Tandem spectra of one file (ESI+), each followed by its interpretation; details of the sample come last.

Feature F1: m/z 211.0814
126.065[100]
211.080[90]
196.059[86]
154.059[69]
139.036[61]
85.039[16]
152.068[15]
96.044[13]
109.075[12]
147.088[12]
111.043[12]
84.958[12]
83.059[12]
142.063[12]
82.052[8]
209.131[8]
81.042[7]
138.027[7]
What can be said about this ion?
Tentatively 1,3,7-trimethyluric acid, Cn1c(=O)c2c(nc(O)n2C)n(C)c1=O or a related isomer (C8H10N4O3, [M+H]+). Class: Imidazopyrimidines. Estimated probability 0.69. Retention 1.2 min.
Peaks: 211.080 = precursor; 154.059 = C6H8N3O2+ (loss of C2H3NO); 138.027 = C5H4N3O2+ (loss of C3H7NO); 126.065 = C5H8N3O+ (loss of C3H3NO2); 111.043 = C6H7O2+ (loss of C2H4N4O); 109.075 = C6H9N2+ (loss of C2H2N2O3); 96.044 = C5H6NO+ (loss of C3H5N3O2); 85.039 = C3H5N2O+ (loss of C5H6N2O2); 83.059 = C4H7N2+ (loss of C4H4N2O3)
Ranked candidates for C8H10N4O3 [M+H]+: 30% 1,3,7-trimethyluric acid, Cn1c(=O)c2c(nc(O)n2C)n(C)c1=O; 9% 1,7,9-trimethyl-3H-purine-2,6,8-trione, Cn1c(=O)[nH]c2c(c1=O)n(C)c(=O)n2C; 6% 1,3,9-trimethyluric acid, Cn1c(=O)c2[nH]c(=O)n(C)c2n(C)c1=O; 4% 8-methoxy-3,7-dimethylpurine-2,6-dione, COc1nc2c(c(O)nc(=O)n2C)n1C (in silico); 4% 2-methoxy-1,7-dimethyl-9H-purine-6,8-dione, COc1nc2nc(O)n(C)c2c(=O)n1C (in silico); 47% not listed

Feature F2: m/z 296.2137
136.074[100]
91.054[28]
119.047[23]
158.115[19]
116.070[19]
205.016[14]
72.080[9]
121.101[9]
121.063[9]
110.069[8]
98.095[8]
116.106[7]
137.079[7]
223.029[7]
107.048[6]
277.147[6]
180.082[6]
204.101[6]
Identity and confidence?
Fragments with one fitting formula: 121.101 C9H13+, 98.095 C6H12N+, 91.054 C7H7+, 72.080 C4H10N+. Commonly read as 91.054 (benzyl or tropylium), though other structures fit. Retention 2.7 min.

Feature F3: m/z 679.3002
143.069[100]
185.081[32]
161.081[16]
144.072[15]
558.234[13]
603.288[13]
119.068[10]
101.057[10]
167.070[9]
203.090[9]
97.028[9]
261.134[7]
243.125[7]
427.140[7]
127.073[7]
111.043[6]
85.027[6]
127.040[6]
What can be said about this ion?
Ion C27H51O19+, likely [M+H]+ of C27H50O19; structure open. A better scan would help confirm this. Estimated probability 0.74. Retention 2.0 min.
Peaks: 427.140 = C16H27O13+; 203.090 = C9H15O5+; 185.081 = C9H13O4+; 167.070 = C9H11O3+; 161.081 = C7H13O4+; 143.069 = C7H11O3+; 127.073 = C7H11O2+; 119.068 = C5H11O3+; 111.043 = C6H7O2+; 97.028 = C5H5O2+; 85.027 = C4H5O2+

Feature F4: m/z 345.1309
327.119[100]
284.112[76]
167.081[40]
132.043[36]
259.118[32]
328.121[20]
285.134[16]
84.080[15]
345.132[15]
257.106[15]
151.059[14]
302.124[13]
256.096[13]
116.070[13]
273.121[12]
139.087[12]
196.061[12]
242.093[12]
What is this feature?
Candidate ion formulas, none certain: C18H18N4NaO2+ 0.08. Mass differences fit H2O to 327.119, HNCO to 302.124. Fragments with one fitting formula: 139.087 C7H11N2O+, 116.070 C5H10NO2+, 84.080 C5H10N+. Commonly read as 84.080 (lysine or pipecolate immonium), though other structures fit. Retention 0.9 min.

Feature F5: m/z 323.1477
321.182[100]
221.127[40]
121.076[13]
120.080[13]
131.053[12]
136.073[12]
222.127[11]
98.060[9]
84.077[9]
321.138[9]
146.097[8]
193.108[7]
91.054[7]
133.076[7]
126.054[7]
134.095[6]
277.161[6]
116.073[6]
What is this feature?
Fragments with one fitting formula: 134.095 C9H12N+, 120.080 C8H10N+, 98.060 C5H8NO+, 91.054 C7H7+. Retention 2.6 min.

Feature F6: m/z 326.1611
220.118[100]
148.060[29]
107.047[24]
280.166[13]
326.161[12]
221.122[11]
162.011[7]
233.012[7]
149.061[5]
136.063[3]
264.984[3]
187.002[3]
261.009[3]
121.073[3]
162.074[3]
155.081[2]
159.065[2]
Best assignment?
Ion formula probably C17H20N5O2+. Estimated probability 0.67. Retention 1.7 min.
Peaks: 326.161 = precursor; 220.118 = C10H14N5O+ (loss of C7H6O); 148.060 = C6H6N5+ (loss of C11H14O2); 107.047 = C7H7O+
Ranked candidates for C17H19N5O2 [M+H]+: 43% 4-[[[9-(oxan-2-yl)purin-6-yl]amino]methyl]phenol, Oc1ccc(CNc2ncnc3c2ncn3C2CCCCO2)cc1; 3% 2-[[[9-(oxan-2-yl)purin-6-yl]amino]methyl]phenol, Oc1ccccc1CNc1ncnc2c1ncn2C1CCCCO1; 54% not listed

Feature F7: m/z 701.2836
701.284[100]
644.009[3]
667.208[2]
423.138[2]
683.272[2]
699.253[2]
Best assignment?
Ion formula probably C27H50NaO19+. This ion alone may not settle the call. Retention 2.2 min.

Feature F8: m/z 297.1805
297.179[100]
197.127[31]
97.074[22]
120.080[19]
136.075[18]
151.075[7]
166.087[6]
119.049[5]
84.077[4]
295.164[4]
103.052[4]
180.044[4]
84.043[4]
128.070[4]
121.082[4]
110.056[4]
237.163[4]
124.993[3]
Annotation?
Ion formula probably C15H25N2O4+. A better scan would help confirm this. Estimated probability 0.73. Retention 1.3 min.
Peaks: 297.179 = precursor; 197.127 = C10H17N2O2+ (loss of C5H8O2); 151.075 = C9H11O2+ (loss of C6H14N2O2); 136.075 = C8H10NO+ (loss of C7H15NO3); 128.070 = C6H10NO2+ (loss of C9H15NO2); 120.080 = C8H10N+ (loss of C7H15NO4); 119.049 = C8H7O+ (loss of C7H18N2O3); 97.074 = C5H9N2+; 84.043 = C4H6NO+

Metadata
Sample origin: Homo sapiens
Instrument: maXis
Preparation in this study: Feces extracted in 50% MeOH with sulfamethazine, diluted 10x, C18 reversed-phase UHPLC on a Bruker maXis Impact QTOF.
Treatment: no buffer
Method: C18 RP-UHPLC, Bruker maXis Impact
Extract: 50% methanol
Material: feces
Clinical group: HIV infection with opioid and methamphetamine addiction
Study: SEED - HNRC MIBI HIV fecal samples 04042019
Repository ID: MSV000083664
